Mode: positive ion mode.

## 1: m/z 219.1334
86.095=32 <C5H12N+>,
87.098=6,
107.050=17 <C7H7O+>,
112.088=4,
116.072=6,
121.995=4,
130.066=19,
132.045=17,
132.101=100 <C6H14NO2+>,
133.108=4,
136.073=10,
140.003=5,
145.076=4,
157.076=9,
158.061=12,
171.067=5,
173.128=43 <C8H17N2O2+>,
174.127=7,
175.086=21,
185.058=4,
201.123=11 <C9H17N2O3+>,
219.134=48 <precursor>
What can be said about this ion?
[M+H]+ of C9H18N2O4; a weak lead is Serylleucine, CC(C)CC(NC(=O)C(N)CO)C(=O)O or something close to it. Likely class: Carboxylic acids and derivatives. Retention 0.5 min.
Possible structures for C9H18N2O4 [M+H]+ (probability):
- Serylleucine, CC(C)CC(NC(=O)C(N)CO)C(=O)O (56%)
- Ser-Ile, CCC(C)C(NC(=O)C(N)CO)C(=O)O (7%)
- not listed (37%)

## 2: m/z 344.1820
84.043=7 <C4H6NO+>,
84.082=4 <C5H10N+>,
86.095=7 <C5H12N+>,
102.055=12 <C4H8NO2+>,
116.070=100 <C5H10NO2+>,
117.074=4,
127.086=7 <C6H11N2O+>,
129.101=4,
143.117=4,
155.082=11 <C7H11N2O2+>,
177.087=3,
185.163=6 <C10H21N2O+>,
187.108=44 <C8H15N2O3+>,
188.108=8 <C12H14NO+>,
201.124=57 <C9H17N2O3+>,
213.163=4,
227.103=22 <C10H15N2O4+>,
229.118=61 <C10H17N2O4+>,
230.120=6,
244.130=22 <C10H18N3O4+>,
245.128=9 <C14H17N2O2+>,
254.147=3
What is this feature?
[M+H]+ of C15H25N3O6; a weak lead is Val-Glu-Pro, CC(C)C(N)C(=O)NC(CCC(=O)O)C(=O)N1CCCC1C(=O)O or something close to it. Likely class: Carboxylic acids and derivatives. Retention 0.5 min.
Possible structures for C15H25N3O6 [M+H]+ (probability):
- Val-Glu-Pro, CC(C)C(N)C(=O)NC(CCC(=O)O)C(=O)N1CCCC1C(=O)O (61%)
- Glu-Val-Pro, CC(C)C(NC(=O)C(N)CCC(=O)O)C(=O)N1CCCC1C(=O)O (7%)
- not listed (32%)

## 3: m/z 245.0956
84.080=5 <C5H10N+>,
85.042=4,
86.091=4,
88.039=4,
110.022=4 <C5H4NO2+>,
120.080=3,
125.071=20 <C6H9N2O+>,
129.100=4,
141.101=10 <C7H13N2O+>,
147.114=3,
153.100=6,
166.087=11 <C9H12NO2+>,
181.097=100 <C9H13N2O2+>,
182.098=6,
187.112=7,
188.110=4,
212.092=6,
229.121=5
Which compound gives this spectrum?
[M+H]+ of C10H16N2O3S; a weak lead is Cyclo(L-Pro-OMet), C[S+]([O-])CCC1NC(=O)C2CCCN2C1=O or something close to it. Retention 0.6 min.
Possible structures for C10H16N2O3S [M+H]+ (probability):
- Cyclo(L-Pro-OMet), C[S+]([O-])CCC1NC(=O)C2CCCN2C1=O (56%)
- not listed (44%)

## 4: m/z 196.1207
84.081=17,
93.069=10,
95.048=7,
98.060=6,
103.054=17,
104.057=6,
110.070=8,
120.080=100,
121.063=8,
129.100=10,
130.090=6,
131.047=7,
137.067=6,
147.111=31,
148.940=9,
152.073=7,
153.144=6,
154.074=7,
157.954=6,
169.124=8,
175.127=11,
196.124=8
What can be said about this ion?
Low-mass fragments fit 120.080 C8H10N+. Commonly read as 120.080 (phenylalanine immonium), though other structures fit. No confident formula. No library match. Retention 0.6 min.

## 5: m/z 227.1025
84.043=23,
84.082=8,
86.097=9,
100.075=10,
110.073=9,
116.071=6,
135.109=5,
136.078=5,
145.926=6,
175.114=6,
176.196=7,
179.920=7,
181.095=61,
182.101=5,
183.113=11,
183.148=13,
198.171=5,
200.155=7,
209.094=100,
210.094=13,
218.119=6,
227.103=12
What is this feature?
Ion formula C10H15N2O4+; adduct and structure open. May be an in-source fragment. Retention 0.6 min.

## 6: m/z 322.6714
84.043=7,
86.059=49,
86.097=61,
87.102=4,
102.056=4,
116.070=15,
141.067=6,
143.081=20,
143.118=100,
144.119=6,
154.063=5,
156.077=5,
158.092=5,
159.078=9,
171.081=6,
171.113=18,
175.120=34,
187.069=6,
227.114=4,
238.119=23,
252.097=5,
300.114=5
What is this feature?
Low-mass fragments fit 116.070 C5H10NO2+, 86.097 C5H12N+, 86.059 C4H8NO+. Commonly read as 86.097 (leucine or isoleucine immonium), though other structures fit. No confident formula. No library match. Retention 0.6 min.

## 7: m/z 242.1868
84.082=22,
86.096=25 <C5H12N+>,
113.106=13 <C6H13N2+>,
120.071=3,
129.105=6,
132.102=6 <C6H14NO2+>,
141.103=15,
152.143=11 <C10H18N+>,
170.106=4,
175.116=3,
189.085=3,
197.158=12,
198.166=3,
225.159=89 <C12H21N2O2+>,
226.160=5,
242.187=100 <precursor>
Annotation?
C12H24N3O2+; most likely C12H23N3O2 as [M+H]+. No structure assigned. This scan alone may not settle the call. Retention 0.6 min.

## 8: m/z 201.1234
84.045=4 <C4H6NO+>,
86.097=42 <C5H12N+>,
100.038=4 <C4H6NO2+>,
107.954=4,
114.093=14,
126.092=4 <C7H12NO+>,
127.122=4 <C7H15N2+>,
128.106=13 <C7H14NO+>,
128.940=4,
129.099=5,
142.104=5,
153.103=9 <C8H13N2O+>,
154.045=4,
156.100=9,
171.103=5,
173.129=42 <C8H17N2O2+>,
174.132=11,
175.125=5,
176.053=5,
183.113=14 <C9H15N2O2+>,
184.969=5,
201.124=100 <precursor>
What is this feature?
C9H17N2O3+; most likely C9H16N2O3 as [M+H]+. No structure assigned. This scan alone may not settle the call. Retention 0.7 min.
Possible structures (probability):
- CC(C)CC1N=C(O)C(CO)N=C1O as [M+H]+ (19%)
- Serylleucine, CC(C)CC(NC(=O)C(N)CO)C(=O)O as [M+H-H2O]+ (7%)
- not listed (74%)

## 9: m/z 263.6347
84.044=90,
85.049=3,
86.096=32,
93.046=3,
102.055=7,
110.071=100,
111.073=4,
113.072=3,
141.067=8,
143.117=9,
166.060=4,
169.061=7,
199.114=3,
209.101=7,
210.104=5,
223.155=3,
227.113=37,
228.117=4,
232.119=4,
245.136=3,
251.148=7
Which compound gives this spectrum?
No confident formula. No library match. Retention 0.7 min.

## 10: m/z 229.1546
86.096=12 <C5H12N+>,
87.098=1,
113.040=1,
116.071=11 <C5H10NO2+>,
118.083=1,
132.114=1,
141.101=2 <C7H13N2O+>,
157.105=1,
169.098=1 <C8H13N2O2+>,
183.148=1 <C10H19N2O+>,
184.154=1,
211.108=12,
211.147=1,
229.155=100 <precursor>
Identity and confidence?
C11H21N2O3+; most likely C11H20N2O3 as [M+H]+. No structure assigned. Retention 0.7 min.
Possible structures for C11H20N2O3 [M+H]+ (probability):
- Leucylproline, CC(C)CC(N)C(=O)N1CCCC1C(=O)O (30%)
- H-Ile-Pro-OH, CCC(C)C(N)C(=O)N1CCCC1C(=O)O (15%)
- not listed (55%)

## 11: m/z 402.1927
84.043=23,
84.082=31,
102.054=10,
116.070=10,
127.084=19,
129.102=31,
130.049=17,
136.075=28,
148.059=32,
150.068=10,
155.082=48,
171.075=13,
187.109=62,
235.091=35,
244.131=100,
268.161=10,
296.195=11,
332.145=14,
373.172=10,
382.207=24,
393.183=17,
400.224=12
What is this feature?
Low-mass fragments fit 130.049 C5H8NO3+, 116.070 C5H10NO2+, 102.054 C4H8NO2+. No confident formula. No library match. Retention 0.7 min.

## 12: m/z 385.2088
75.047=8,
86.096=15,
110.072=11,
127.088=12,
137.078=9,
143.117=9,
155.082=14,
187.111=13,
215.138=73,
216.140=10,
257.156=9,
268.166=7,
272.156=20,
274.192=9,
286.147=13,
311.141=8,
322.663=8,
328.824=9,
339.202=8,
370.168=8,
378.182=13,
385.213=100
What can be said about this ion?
Neutral losses: CH2O2 to 339.202. Low-mass fragments fit 86.096 C5H12N+. Commonly read as 86.096 (leucine or isoleucine immonium), though other structures fit. No confident formula. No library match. Retention 0.7 min.

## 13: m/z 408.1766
84.044=5 <C4H6NO+>,
86.096=7 <C5H12N+>,
91.056=4,
118.062=4,
120.084=10,
136.075=27 <C8H10NO+>,
142.094=3,
146.059=4,
172.021=4,
183.153=3,
192.033=3,
204.089=3,
219.136=4,
233.133=12 <C18H17+>,
234.135=4,
245.114=100 <C10H17N2O5+>,
246.115=14,
261.119=19,
329.679=3,
338.122=4,
345.163=4,
408.176=41 <precursor>
Annotation?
C19H26N3O7+; most likely C19H25N3O7 as [M+H]+. No structure assigned. Retention 0.8 min.
Possible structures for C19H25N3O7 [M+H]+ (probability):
- Tyr-Pro-Glu, NC(Cc1ccc(O)cc1)C(=O)N1CCCC1C(=O)NC(CCC(=O)O)C(=O)O (15%)
- not listed (85%)

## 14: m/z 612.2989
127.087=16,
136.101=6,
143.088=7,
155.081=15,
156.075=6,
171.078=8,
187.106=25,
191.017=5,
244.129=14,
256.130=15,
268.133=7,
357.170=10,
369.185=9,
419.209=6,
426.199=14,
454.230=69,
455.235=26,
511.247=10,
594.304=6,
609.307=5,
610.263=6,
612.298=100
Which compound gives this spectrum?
No confident formula. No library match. Retention 0.8 min.

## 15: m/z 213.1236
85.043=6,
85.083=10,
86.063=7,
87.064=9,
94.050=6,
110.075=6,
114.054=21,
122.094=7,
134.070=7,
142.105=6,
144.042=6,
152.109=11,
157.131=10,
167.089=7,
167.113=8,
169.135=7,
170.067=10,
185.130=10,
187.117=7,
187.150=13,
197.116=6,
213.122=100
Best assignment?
C10H17N2O3+; most likely C10H16N2O3 as [M+H]+. No structure assigned. Retention 0.8 min.

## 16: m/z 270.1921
84.046=4,
84.078=5,
85.041=3,
86.095=4 <C5H12N+>,
98.059=5 <C5H8NO+>,
101.070=2,
120.079=3,
138.124=7,
141.102=8 <C7H13N2O+>,
155.100=2,
157.106=2,
166.127=7,
173.133=3,
183.150=30 <C10H19N2O+>,
209.091=3,
211.143=47 <C11H19N2O2+>,
212.140=4 <C10H18N3O2+>,
213.090=2,
228.174=3,
246.116=2,
253.164=7 <C12H21N4O2+>,
270.192=100 <precursor>
Best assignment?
Best ion formula, uncertain: C12H24N5O2+. Retention 0.8 min.
Possible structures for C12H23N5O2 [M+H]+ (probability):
- cyclo(L-Leu-Arg), CC(C)CC1NC(=O)C(CCCNC(=N)N)NC1=O (38%)
- CCC(C)C1NC(=O)C(CCCNC(=N)N)NC1=O (in silico) (3%)
- not listed (59%)

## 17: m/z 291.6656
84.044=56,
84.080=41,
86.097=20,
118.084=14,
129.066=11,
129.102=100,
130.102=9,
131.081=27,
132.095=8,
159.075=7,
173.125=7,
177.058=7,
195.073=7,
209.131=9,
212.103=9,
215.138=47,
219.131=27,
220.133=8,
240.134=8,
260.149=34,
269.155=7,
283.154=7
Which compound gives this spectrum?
Low-mass fragments fit 86.097 C5H12N+, 84.080 C5H10N+, 84.044 C4H6NO+. Commonly read as 86.097 (leucine or isoleucine immonium), 84.080 (lysine or pipecolate immonium), 84.044 (glutamate or glutamine fragment), though other structures fit. No confident formula. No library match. Retention 0.8 min.

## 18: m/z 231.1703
86.096=100 <C5H12N+>,
87.099=5,
116.070=3,
118.084=3,
132.101=10 <C6H14NO2+>,
184.118=3,
185.163=4 <C10H21N2O+>,
231.170=16 <precursor>
What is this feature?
C11H23N2O3+; most likely C11H22N2O3 as [M+H]+. No structure assigned. Retention 0.8 min.
Possible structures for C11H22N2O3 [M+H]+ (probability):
- CCCCNCC(=O)NC(C(=O)O)C(C)C (30%)
- Leucylvaline, CC(C)CC(N)C(=O)NC(C(=O)O)C(C)C (12%)
- H-Ile-Val-OH, CCC(C)C(N)C(=O)NC(C(=O)O)C(C)C (7%)
- Valylleucine, CC(C)CC(NC(=O)C(N)C(C)C)C(=O)O (4%)
- not listed (47%)

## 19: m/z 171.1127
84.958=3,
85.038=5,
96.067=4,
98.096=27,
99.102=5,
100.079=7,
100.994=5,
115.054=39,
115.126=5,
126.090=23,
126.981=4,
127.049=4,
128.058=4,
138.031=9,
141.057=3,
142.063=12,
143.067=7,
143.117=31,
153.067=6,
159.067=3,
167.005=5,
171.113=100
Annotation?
Ion formula C8H15N2O2+; adduct and structure open. This scan alone may not settle the call. Retention 0.9 min.

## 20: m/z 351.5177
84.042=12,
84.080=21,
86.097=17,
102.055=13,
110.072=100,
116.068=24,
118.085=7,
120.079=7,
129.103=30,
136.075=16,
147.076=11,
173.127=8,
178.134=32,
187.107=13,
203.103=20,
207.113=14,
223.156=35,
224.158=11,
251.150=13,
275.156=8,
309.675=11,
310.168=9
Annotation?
Low-mass fragments fit 118.085 C5H12NO2+, 102.055 C4H8NO2+, 86.097 C5H12N+, 84.080 C5H10N+. Commonly read as 86.097 (leucine or isoleucine immonium), 84.080 (lysine or pipecolate immonium), though other structures fit. No confident formula. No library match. Retention 0.9 min.

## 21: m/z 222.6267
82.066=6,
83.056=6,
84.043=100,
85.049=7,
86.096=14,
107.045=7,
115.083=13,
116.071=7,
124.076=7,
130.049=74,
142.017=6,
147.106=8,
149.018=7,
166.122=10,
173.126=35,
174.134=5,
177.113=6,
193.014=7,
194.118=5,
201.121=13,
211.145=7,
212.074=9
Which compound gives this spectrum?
No confident formula. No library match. Retention 0.9 min.

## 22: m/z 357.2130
86.096=69 <C5H12N+>,
98.977=7,
127.087=25 <C6H11N2O+>,
133.059=12,
143.114=18,
155.079=100,
157.066=8,
171.110=11,
199.181=53 <C11H23N2O+>,
203.142=24 <C14H19O+>,
204.142=12,
227.175=24 <C12H23N2O2+>,
240.170=8 <C12H22N3O2+>,
244.132=8 <C15H18NO2+>,
247.134=14,
260.158=14,
268.167=39,
269.171=19,
299.132=8 <C12H19N4O5+>,
326.147=8,
339.207=8,
357.213=59 <precursor>
What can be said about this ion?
C16H29N4O5+; most likely C16H28N4O5 as [M+H]+. No structure assigned. Retention 1.0 min.
Possible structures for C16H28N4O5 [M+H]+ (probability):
- CC(C)CC(NC(=O)CNC(=O)C1CCCN1)C(=O)NC(C)C(=O)O (in silico) (12%)
- CCC(C)C(NC(=O)CNC(=O)C1CCCN1)C(=O)NC(C)C(=O)O (in silico) (7%)
- not listed (81%)

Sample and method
Species named by the depositors: Homo sapiens
Mass spectrometer: maXis
Preparation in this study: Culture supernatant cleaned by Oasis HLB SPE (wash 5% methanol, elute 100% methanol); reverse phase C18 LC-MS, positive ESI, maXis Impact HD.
Run details: setting: aerobic; extract: SPE, 100% methanol elution; method: C18 reverse phase, positive ESI, maXis Impact HD; strain: Staphylococcus epidermidis NIHLM001; material: culture supernatant; medium: brain heart infusion broth
Data set: HMP cultures full set
